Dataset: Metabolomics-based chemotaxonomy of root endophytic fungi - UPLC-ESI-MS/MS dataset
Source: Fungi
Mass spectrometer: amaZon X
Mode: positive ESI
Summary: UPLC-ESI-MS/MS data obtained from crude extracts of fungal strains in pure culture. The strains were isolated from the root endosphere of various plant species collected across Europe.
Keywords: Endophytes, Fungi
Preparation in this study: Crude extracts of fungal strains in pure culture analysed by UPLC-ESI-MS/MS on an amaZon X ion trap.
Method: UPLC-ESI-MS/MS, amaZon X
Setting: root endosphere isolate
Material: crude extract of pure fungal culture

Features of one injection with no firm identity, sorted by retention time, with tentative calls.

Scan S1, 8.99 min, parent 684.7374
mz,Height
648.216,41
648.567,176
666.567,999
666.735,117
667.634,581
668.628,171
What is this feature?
Reads as inorganic or metal-containing ion. Confidence 0.65.

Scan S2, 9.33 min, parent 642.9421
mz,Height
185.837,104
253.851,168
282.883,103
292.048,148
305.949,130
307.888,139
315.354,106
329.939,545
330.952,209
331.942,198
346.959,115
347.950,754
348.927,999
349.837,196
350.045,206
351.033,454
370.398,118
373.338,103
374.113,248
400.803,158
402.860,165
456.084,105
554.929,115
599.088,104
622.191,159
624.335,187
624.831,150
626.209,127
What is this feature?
Reads as inorganic or metal-containing ion. Confidence 0.65.

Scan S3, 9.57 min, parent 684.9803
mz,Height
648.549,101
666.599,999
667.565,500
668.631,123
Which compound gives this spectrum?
Reads as inorganic or metal-containing ion. Confidence 0.65.

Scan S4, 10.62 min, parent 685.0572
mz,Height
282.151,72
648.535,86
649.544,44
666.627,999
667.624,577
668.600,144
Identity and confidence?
Reads as inorganic or metal-containing ion. Confidence 0.80.

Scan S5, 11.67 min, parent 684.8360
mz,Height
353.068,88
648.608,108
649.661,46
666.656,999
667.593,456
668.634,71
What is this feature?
Reads as inorganic or metal-containing ion. Confidence 0.65.

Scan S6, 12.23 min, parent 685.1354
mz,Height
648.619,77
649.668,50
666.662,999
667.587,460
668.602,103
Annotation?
Reads as inorganic or metal-containing ion. Confidence 0.65.

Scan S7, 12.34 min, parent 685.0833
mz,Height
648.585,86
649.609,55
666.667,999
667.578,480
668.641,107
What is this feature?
Reads as inorganic or metal-containing ion. Confidence 0.65.

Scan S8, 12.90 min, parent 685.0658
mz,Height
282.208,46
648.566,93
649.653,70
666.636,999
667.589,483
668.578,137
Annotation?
Reads as inorganic or metal-containing ion. This scan alone may not settle the call. Confidence 0.75.

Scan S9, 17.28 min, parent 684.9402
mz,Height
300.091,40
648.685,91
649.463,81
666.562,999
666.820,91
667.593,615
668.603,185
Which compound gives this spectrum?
Reads as inorganic or metal-containing ion. Confidence 0.65.

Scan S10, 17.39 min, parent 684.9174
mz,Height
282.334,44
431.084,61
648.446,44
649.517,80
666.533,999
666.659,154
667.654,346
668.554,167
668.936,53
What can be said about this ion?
Reads as inorganic or metal-containing ion. Confidence 0.65.
